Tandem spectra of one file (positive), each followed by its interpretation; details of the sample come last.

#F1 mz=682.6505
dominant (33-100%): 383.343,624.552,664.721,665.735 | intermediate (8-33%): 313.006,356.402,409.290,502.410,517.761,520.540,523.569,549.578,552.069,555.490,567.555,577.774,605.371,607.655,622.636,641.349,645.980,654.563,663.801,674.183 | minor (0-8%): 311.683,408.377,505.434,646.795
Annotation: Best ion formula, uncertain: C46H84NO2+. This scan alone may not settle the call. RT = 73.9 min

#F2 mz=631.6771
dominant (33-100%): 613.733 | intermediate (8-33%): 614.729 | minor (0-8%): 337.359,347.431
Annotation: Ion formula C44H87O+; adduct and structure open. This scan alone may not settle the call. Much of the strong signal is not assigned to this ion. RT = 73.9 min

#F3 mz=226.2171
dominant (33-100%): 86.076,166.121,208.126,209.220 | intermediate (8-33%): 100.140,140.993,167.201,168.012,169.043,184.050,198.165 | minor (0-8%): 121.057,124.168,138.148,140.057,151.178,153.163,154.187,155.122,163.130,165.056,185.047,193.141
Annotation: Best ion formula, uncertain: C14H28NO+. This scan alone may not settle the call. Much of the strong signal is not assigned to this ion. RT = 74.0 min

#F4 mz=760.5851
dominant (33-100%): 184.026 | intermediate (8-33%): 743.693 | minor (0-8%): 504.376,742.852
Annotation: Ion formula C42H83NO8P+; adduct and structure open. This scan alone may not settle the call. RT = 74.0 min

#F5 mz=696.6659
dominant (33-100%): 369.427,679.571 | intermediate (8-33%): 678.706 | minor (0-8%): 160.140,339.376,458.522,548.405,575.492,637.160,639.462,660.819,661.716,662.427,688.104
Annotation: Best ion formula, uncertain: C47H86NO2+. Much of the strong signal is not assigned to this ion. RT = 74.3 min

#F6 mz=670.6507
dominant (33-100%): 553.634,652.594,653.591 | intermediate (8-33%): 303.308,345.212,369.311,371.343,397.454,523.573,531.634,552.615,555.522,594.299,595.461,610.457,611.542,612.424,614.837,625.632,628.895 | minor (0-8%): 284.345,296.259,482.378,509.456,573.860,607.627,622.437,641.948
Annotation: Best ion formula, uncertain: C45H84NO2+. Much of the strong signal is not assigned to this ion. RT = 74.4 min

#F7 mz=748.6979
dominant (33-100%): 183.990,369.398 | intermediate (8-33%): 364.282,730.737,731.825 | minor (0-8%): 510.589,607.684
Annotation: Best ion formula, uncertain: C51H90NO2+. Much of the strong signal is not assigned to this ion. RT = 74.5 min

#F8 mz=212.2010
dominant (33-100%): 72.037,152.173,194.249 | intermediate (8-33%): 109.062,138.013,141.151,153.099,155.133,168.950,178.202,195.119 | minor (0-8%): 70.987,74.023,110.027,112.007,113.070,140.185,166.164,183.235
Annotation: Best ion formula, uncertain: C13H26NO+. Much of the strong signal is not assigned to this ion. RT = 74.7 min

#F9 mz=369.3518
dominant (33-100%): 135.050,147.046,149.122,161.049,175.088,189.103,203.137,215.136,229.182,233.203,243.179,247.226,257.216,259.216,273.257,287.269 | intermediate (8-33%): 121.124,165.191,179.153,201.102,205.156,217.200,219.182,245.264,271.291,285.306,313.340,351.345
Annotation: Ion formula C27H45+; adduct and structure open. This scan alone may not settle the call. Much of the strong signal is not assigned to this ion. RT = 74.7 min

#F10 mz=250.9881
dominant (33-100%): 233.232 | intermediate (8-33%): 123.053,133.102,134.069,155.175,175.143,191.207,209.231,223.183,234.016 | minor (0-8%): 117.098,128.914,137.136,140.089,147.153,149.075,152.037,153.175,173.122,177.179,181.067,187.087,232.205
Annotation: Reads as inorganic or metal-containing ion. This scan alone may not settle the call. RT = 74.8 min

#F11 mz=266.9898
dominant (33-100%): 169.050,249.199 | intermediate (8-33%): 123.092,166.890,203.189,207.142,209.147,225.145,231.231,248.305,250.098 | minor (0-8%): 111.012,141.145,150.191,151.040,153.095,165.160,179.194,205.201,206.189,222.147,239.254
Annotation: Reads as inorganic or metal-containing ion. This scan alone may not settle the call. RT = 74.8 min

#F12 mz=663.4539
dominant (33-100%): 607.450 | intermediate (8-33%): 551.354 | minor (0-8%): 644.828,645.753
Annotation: Ion formula C42H64O4P+; adduct and structure open. This scan alone may not settle the call. Much of the strong signal is not assigned to this ion. RT = 74.9 min

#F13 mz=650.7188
dominant (33-100%): 328.358 [C21H46NO+] | intermediate (8-33%): 356.390 [C23H50NO+] | minor (0-8%): 632.752
Annotation: Best ion formula, uncertain: C44H92NO+. RT = 74.9 min

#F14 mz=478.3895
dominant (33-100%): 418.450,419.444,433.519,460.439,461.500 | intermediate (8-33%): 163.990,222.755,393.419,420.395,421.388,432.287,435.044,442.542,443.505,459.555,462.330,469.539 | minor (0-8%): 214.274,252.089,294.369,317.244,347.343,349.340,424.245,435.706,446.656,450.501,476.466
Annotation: Best ion formula, uncertain: C29H52NO4+. This scan alone may not settle the call. Much of the strong signal is not assigned to this ion. RT = 75.0 min

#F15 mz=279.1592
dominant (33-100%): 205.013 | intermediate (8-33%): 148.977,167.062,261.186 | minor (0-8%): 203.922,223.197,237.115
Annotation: Ion formula C16H23O4+; adduct and structure open. This scan alone may not settle the call. Much of the strong signal is not assigned to this ion. RT = 75.0 min

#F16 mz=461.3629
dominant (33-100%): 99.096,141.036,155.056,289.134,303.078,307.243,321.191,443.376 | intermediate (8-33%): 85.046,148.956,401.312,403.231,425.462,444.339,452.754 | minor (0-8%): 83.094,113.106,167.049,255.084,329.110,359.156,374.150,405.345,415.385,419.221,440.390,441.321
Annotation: Best ion formula, uncertain: C29H49O4+. This scan alone may not settle the call. Much of the strong signal is not assigned to this ion. RT = 75.1 min

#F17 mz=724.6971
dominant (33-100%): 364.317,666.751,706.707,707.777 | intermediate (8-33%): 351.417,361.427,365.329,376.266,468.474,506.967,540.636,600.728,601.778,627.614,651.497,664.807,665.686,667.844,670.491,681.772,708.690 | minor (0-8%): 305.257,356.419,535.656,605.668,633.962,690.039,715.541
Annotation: Ion formula C49H90NO2+; adduct and structure open. This scan alone may not settle the call. Much of the strong signal is not assigned to this ion. RT = 75.2 min

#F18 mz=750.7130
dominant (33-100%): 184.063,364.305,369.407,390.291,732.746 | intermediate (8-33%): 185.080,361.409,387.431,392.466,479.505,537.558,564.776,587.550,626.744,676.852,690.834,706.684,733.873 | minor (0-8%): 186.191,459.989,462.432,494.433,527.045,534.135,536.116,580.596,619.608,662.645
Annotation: Best ion formula, uncertain: C51H92NO2+. RT = 75.2 min

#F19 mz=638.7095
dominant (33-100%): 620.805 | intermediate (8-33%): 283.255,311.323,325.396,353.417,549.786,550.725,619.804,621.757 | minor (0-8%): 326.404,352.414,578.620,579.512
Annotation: Reads as inorganic or metal-containing ion. RT = 75.5 min

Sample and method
Organism: Homo sapiens
MS platform: LTQ Orbitrap Velos
Treatment: mock infection (no virus)
Method: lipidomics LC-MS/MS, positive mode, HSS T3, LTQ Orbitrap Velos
Time: 12 h
Material: primary lung fibroblasts
Data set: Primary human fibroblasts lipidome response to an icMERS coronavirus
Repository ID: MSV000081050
